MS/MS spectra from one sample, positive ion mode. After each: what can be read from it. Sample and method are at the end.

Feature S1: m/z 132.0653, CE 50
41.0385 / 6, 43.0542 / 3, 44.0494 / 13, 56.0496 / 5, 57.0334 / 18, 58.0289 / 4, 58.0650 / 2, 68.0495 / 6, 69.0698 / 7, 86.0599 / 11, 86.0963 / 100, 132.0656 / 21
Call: Composition C5H10NO3+; not identified further. Some main peaks are unassigned, so the spectrum may be mixed. The spectrum may be mixed. tR 10.1 min.

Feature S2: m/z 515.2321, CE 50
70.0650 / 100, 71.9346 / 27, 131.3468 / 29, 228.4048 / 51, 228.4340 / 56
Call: Ion formula probably C20H36N4NaO10+. Another ion of the same compound would help confirm this. Some main peaks are unassigned, so the spectrum may be mixed. tR 10.1 min.

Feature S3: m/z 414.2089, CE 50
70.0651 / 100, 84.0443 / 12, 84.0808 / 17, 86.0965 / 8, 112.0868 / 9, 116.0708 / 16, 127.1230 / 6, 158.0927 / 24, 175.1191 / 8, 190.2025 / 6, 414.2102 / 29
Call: Ion formula probably C16H28N7O6+. tR 10.1 min.
Peak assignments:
- m/z 70.0651 C4H8N+
- m/z 84.0443 C4H6NO+
- m/z 84.0808 C5H10N+
- m/z 86.0965 C5H12N+
- m/z 112.0868 C5H10N3+
- m/z 116.0708 C5H10NO2+
- m/z 127.1230 C7H15N2+
- m/z 158.0927 C6H12N3O2+
- m/z 175.1191 C6H15N4O2+
- m/z 190.2025 C8H24N5+
- m/z 414.2102 C16H28N7O6+ (precursor)
Possible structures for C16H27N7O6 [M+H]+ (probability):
- NC(=O)CCC(NC(=O)C1CCC(=O)N1)C(=O)NC(CCCN=C(N)N)C(=O)O: 41%
- not listed: 59%

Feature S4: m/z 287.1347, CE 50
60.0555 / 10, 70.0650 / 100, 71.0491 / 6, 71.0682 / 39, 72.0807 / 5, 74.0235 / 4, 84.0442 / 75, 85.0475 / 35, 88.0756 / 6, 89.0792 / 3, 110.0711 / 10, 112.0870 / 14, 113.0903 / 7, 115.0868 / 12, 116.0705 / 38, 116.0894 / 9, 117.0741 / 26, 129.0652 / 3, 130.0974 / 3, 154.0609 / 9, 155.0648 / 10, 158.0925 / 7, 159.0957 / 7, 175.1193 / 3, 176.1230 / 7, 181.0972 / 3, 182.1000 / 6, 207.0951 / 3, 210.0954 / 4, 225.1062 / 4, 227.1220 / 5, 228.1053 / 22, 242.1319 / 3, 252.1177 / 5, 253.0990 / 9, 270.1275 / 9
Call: Low-mass fragments fit 158.0925 C6H12N3O2+, 154.0609 C6H8N3O2+, 116.0705 C5H10NO2+, 115.0868 C5H11N2O+, 112.0870 C5H10N3+, 110.0711 C5H8N3+, 88.0756 C4H10NO+, 84.0442 C4H6NO+, 72.0807 C4H10N+, 71.0491 C4H7O+, 70.0650 C4H8N+. The spectrum may be mixed. tR 9.9 min.

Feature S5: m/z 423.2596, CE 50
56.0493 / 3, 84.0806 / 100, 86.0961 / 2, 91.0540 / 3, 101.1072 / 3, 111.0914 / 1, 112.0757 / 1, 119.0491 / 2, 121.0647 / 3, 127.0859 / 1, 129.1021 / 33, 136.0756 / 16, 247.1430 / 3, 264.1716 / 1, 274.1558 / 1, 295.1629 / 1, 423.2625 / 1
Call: Ion C21H35N4O5+, likely [M+H]+ of C21H34N4O5; structure open. Likely class: Polypeptides. tR 10.0 min.
Peak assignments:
- m/z 84.0806 C5H10N+
- m/z 129.1021 C6H13N2O+
- m/z 136.0756 C8H10NO+
- m/z 423.2625 C21H35N4O5+ (precursor)
Possible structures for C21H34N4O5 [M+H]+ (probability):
- Lys-Tyr-Leu, CC(C)CC(NC(=O)C(Cc1ccc(O)cc1)NC(=O)C(N)CCCCN)C(=O)O: 30%
- Lys-Tyr-Ile, CCC(C)C(NC(=O)C(Cc1ccc(O)cc1)NC(=O)C(N)CCCCN)C(=O)O: 14%
- not listed: 56%

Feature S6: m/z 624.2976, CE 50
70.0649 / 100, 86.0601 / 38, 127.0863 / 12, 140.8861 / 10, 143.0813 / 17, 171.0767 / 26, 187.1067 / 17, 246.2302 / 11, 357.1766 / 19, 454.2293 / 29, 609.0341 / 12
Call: Ion C27H42N7O10+, likely [M+H]+ of C27H41N7O10; structure open. tR 10.1 min.
Peak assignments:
- m/z 70.0649 C4H8N+
- m/z 86.0601 C4H8NO+
- m/z 127.0863 C6H11N2O+
- m/z 143.0813 C6H11N2O2+
- m/z 171.0767 C7H11N2O3+
- m/z 187.1067 C8H15N2O3+
- m/z 357.1766 C15H25N4O6+
- m/z 454.2293 C20H32N5O7+

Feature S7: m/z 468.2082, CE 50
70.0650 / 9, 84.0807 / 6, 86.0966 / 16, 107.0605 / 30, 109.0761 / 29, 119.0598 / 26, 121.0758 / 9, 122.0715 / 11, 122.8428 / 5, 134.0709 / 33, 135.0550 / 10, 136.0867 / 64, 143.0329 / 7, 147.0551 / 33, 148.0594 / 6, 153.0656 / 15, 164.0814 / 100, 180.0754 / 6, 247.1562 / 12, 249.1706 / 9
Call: Low-mass fragments fit 164.0814 C8H10N3O+, 153.0656 C7H9N2O2+, 136.0867 C7H10N3+, 134.0709 C7H8N3+, 122.0715 C6H8N3+, 121.0758 C7H9N2+, 119.0598 C7H7N2+, 109.0761 C6H9N2+, 107.0605 C6H7N2+, 86.0966 C5H12N+, 84.0807 C5H10N+, 70.0650 C4H8N+. Tentative formulas, best first: C20H30N5O8+, score 0.46. tR 10.0 min.

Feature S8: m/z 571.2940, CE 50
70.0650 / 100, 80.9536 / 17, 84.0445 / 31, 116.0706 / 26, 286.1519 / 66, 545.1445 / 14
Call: Ion C22H39N10O8+, likely [2M+H]+ of C11H19N5O4; structure open. Likely class: Carboxylic acids and derivatives. Another ion of the same compound would help confirm this. tR 9.9 min.
Peak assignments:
- m/z 70.0650 C4H8N+
- m/z 84.0445 C4H6NO+
- m/z 116.0706 C5H10NO2+
- m/z 286.1519 C12H16N9+

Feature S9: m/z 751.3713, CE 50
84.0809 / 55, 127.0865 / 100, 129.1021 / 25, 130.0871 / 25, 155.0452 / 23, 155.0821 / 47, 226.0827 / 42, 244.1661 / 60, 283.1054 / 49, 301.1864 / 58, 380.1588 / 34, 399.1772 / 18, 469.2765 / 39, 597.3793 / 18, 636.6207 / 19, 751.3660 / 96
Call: Low-mass fragments fit 155.0452 C6H7N2O3+, 129.1021 C6H13N2O+, 127.0865 C6H11N2O+, 84.0809 C5H10N+. tR 10.1 min.

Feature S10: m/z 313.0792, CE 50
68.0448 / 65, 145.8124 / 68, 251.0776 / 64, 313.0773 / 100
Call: Composition C14H14N2NaO5+; not identified further. Another ion of the same compound would help confirm this. tR 10.1 min.

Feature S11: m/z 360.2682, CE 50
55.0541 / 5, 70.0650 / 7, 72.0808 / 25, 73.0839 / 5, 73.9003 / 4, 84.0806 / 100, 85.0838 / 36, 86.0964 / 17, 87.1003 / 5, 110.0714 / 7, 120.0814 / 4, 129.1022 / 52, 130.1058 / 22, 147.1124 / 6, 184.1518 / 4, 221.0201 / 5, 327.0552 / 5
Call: Ion C17H35N4O4+, likely [M+H]+ of C17H34N4O4; structure open. The selected precursor is its M+1 isotope peak. tR 10.0 min.

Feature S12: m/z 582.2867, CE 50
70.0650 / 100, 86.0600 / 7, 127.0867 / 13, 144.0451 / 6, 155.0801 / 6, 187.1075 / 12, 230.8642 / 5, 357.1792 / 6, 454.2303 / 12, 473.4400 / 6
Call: Ion formula probably C25H40N7O9+. tR 10.0 min.
Peak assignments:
- m/z 70.0650 C4H8N+
- m/z 86.0600 C4H8NO+
- m/z 127.0867 C6H11N2O+
- m/z 144.0451 C9H6NO+
- m/z 187.1075 C8H15N2O3+

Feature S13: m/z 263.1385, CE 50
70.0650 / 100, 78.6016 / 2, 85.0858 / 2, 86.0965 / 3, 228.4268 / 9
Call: Composition C14H19N2O3+; not identified further. Possibly formed in the source. tR 10.0 min.
Peak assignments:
- m/z 70.0650 C4H8N+

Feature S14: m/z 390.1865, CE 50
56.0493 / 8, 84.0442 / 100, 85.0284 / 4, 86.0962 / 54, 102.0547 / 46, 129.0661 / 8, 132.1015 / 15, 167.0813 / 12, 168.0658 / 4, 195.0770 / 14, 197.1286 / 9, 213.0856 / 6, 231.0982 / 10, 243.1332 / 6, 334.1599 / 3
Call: [M+H]+ of C16H27N3O8; a weak lead is Glu-Glu-Leu, CC(C)CC(NC(=O)C(CCC(=O)O)NC(=O)C(N)CCC(=O)O)C(=O)O or something close to it. Likely class: Polypeptides. tR 10.0 min.
Peak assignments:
- m/z 56.0493 C3H6N+
- m/z 84.0442 C4H6NO+
- m/z 85.0284 C4H5O2+
- m/z 86.0962 C5H12N+
- m/z 102.0547 C4H8NO2+
- m/z 129.0661 C5H9N2O2+
- m/z 132.1015 C6H14NO2+
- m/z 167.0813 C8H11N2O2+
- m/z 168.0658 C8H10NO3+
- m/z 195.0770 C9H11N2O3+
- m/z 197.1286 C10H17N2O2+
- m/z 231.0982 C9H15N2O5+
- m/z 243.1332 C11H19N2O4+
Possible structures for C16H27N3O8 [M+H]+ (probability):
- Glu-Glu-Leu, CC(C)CC(NC(=O)C(CCC(=O)O)NC(=O)C(N)CCC(=O)O)C(=O)O: 30%
- Glu-Glu-Ile, CCC(C)C(NC(=O)C(CCC(=O)O)NC(=O)C(N)CCC(=O)O)C(=O)O: 5%
- not listed: 65%

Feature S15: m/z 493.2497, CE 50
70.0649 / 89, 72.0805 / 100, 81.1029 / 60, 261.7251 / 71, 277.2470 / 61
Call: Ion formula probably C20H37N4O10+. Another ion of the same compound would help confirm this. tR 10.0 min.

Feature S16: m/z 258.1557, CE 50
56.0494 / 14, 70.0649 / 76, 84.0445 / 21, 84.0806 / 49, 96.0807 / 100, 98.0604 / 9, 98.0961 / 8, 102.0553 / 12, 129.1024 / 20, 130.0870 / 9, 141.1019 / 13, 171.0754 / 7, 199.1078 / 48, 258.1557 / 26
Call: Ion formula probably C10H20N5O3+. Likely class: Carboxylic acids and derivatives. tR 10.0 min.
Peak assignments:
- m/z 56.0494 C3H6N+
- m/z 70.0649 C4H8N+
- m/z 84.0445 C4H6NO+
- m/z 84.0806 C5H10N+
- m/z 96.0807 C6H10N+
- m/z 98.0604 C5H8NO+
- m/z 98.0961 C6H12N+
- m/z 102.0553 C4H8NO2+
- m/z 129.1024 C6H13N2O+
- m/z 130.0870 C6H12NO2+
- m/z 141.1019 C7H13N2O+
- m/z 171.0754 C7H11N2O3+ loss of C3H9N3
- m/z 199.1078 C9H15N2O3+ loss of CH5N3
- m/z 258.1557 C10H20N5O3+ (precursor)

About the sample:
Source: Escherichia coli
Acquired on: Thermo Orbitrap Exploris 240
Sample metadata: strain: clinical isolate; material: culture supernatant; treatment: untreated growth control; time: 2 h; timepoint: 2h; sample source: E coli bacteria medium supernatant
Study: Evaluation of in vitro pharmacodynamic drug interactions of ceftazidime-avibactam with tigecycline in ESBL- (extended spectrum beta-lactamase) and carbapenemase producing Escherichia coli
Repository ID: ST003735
